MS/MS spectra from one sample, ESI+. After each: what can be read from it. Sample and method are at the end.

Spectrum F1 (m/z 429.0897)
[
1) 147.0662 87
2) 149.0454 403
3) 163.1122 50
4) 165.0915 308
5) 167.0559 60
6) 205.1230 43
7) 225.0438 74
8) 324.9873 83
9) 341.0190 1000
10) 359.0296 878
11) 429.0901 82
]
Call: Reads as siloxane background ion. Estimated probability 0.95. RT = 16.4 min

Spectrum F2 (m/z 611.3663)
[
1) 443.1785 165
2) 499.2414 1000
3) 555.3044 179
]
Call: Best ion formula, uncertain: C40H52O3P+. Likely class: Benzene and substituted derivatives. Estimated probability 0.66. RT = 16.5 min.
Peak formulas, by exact mass: 555.3044 C36H44O3P+ (loss of C4H8); 499.2414 C32H36O3P+; 443.1785 C28H28O3P+
Chance of each structure for C40H51O3P [M+H]+: CC(C)(C)c1ccc(OP(Oc2ccc(-c3ccccc3)cc2)Oc2ccc(C(C)(C)C)cc2C(C)(C)C)c(C(C)(C)C)c1 (in silico), p=10%; not listed, p=90%

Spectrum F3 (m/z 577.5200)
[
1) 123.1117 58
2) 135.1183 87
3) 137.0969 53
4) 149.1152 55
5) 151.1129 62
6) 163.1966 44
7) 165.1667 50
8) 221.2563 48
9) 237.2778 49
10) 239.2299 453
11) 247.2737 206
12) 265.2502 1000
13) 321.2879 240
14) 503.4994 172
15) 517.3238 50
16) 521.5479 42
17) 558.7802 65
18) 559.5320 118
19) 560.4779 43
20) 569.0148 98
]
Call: Best ion formula, uncertain: C37H69O4+. RT = 16.6 min

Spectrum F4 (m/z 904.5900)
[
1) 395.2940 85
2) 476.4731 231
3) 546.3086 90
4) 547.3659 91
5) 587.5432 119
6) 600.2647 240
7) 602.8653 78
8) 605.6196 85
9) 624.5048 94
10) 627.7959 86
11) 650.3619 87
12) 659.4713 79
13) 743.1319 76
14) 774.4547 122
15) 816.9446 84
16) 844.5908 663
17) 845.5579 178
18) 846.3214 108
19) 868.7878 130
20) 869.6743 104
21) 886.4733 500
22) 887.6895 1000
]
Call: Best ion formula, uncertain: C47H87NO13P+. This scan alone may not settle the call. RT = 16.9 min

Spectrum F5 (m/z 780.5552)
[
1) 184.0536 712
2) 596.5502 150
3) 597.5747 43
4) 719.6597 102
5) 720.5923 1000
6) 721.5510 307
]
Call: Best ion formula, uncertain: C44H79NO8P+. This scan alone may not settle the call. RT = 17.0 min

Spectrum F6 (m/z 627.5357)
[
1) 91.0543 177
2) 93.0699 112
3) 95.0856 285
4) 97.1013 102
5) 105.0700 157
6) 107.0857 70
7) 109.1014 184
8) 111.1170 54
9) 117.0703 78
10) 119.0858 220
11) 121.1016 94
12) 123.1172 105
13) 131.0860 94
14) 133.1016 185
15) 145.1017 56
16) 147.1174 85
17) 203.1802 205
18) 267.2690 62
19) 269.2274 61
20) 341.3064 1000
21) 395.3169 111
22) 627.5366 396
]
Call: Best ion formula, uncertain: C41H71O4+. RT = 17.1 min.
Peak formulas, by exact mass: 627.5366 C41H71O4+ precursor; 395.3169 C24H43O4+; 341.3064 C21H41O3+; 269.2274 C20H29+; 267.2690 C18H35O+; 203.1802 C15H23+; 147.1174 C11H15+; 145.1017 C11H13+; 133.1016 C10H13+; 131.0860 C10H11+; 123.1172 C9H15+; 121.1016 C9H13+; 119.0858 C9H11+; 117.0703 C9H9+; 111.1170 C8H15+; 109.1014 C8H13+; 107.0857 C8H11+; 105.0700 C8H9+; 97.1013 C7H13+; 95.0856 C7H11+; 93.0699 C7H9+; 91.0543 C7H7+

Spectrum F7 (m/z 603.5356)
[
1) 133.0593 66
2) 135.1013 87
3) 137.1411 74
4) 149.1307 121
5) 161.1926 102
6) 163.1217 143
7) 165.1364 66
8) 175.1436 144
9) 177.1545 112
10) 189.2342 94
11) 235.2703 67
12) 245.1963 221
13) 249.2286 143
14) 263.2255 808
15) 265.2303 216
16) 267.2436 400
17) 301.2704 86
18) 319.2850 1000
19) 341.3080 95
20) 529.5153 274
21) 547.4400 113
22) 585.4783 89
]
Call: Best ion formula, uncertain: C39H71O4+. RT = 17.2 min

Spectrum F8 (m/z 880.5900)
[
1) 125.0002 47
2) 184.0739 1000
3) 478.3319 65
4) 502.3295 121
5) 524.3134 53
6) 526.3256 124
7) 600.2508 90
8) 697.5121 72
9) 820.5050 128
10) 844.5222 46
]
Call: Best ion formula, uncertain: C45H87NO13P+. This scan alone may not settle the call. Estimated probability 0.72. RT = 17.4 min.
Peak formulas, by exact mass: 502.3295 C26H49NO6P+; 184.0739 C5H15NO4P+; 125.0002 C2H6O4P+

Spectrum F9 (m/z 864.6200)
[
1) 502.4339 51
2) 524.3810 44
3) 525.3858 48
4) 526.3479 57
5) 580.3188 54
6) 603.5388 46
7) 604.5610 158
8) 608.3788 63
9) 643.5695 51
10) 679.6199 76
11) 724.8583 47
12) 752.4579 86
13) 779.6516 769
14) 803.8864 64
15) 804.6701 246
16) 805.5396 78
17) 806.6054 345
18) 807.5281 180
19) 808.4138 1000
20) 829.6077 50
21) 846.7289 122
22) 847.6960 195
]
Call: Best ion formula, uncertain: C46H90NO11S+. This scan alone may not settle the call. Some main peaks are unassigned, so the spectrum may be mixed. RT = 17.4 min

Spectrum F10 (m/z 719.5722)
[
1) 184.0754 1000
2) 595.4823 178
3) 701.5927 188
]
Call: Likely the lipid SM 34:1;O3 (C39H79N2O7P, [M+H]+). This scan alone may not settle the call. Estimated probability 0.75. RT = 17.5 min.
Peak formulas, by exact mass: 595.4823 C31H68N2O6P+; 184.0754 C12H10NO+

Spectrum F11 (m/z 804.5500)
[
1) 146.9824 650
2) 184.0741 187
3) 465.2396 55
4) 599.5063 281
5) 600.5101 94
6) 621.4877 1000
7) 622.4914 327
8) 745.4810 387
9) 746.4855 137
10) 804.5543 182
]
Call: A weak lead: PC 36:4, C44H80NO8P, [M+Na]+. Estimated probability 0.53. RT = 17.5 min.
Peak formulas, by exact mass: 804.5543 C44H80NNaO8P+ precursor; 745.4810 C41H71NaO8P+ (loss of C3H9N); 599.5063 C39H67O4+; 146.9824 C2H5NaO4P+

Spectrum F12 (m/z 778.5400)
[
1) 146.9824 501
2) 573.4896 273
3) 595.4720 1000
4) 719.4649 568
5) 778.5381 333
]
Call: Best ion formula, uncertain: C42H78NNaO8P+. Likely class: Glycerophospholipids. Estimated probability 0.51. RT = 17.5 min.
Peak formulas, by exact mass: 778.5381 C42H78NNaO8P+ precursor; 719.4649 C39H69NaO8P+ (loss of C3H9N); 573.4896 C37H65O4+; 146.9824 C2H5NaO4P+

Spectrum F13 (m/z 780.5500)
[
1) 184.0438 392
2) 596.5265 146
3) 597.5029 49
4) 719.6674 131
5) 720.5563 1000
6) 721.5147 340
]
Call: Best ion formula, uncertain: C44H79NO8P+. RT = 17.6 min

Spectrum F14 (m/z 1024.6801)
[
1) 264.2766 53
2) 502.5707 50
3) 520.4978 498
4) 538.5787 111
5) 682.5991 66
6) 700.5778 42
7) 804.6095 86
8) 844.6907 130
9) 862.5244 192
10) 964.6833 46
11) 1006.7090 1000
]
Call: Best ion formula, uncertain: C52H98NO18+. This scan alone may not settle the call. Some main peaks are unassigned, so the spectrum may be mixed. RT = 17.7 min

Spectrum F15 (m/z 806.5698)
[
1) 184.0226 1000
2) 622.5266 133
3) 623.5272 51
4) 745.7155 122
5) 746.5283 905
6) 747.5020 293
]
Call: Best ion formula, uncertain: C46H81NO8P+. RT = 17.8 min

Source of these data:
Organism: Homo sapiens
MS platform: LTQ Velos ETD
Study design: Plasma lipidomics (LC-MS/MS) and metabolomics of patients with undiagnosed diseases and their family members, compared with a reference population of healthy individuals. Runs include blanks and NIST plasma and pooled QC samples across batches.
Material: blood plasma
Method: LC-MS/MS lipidomics, positive mode
Data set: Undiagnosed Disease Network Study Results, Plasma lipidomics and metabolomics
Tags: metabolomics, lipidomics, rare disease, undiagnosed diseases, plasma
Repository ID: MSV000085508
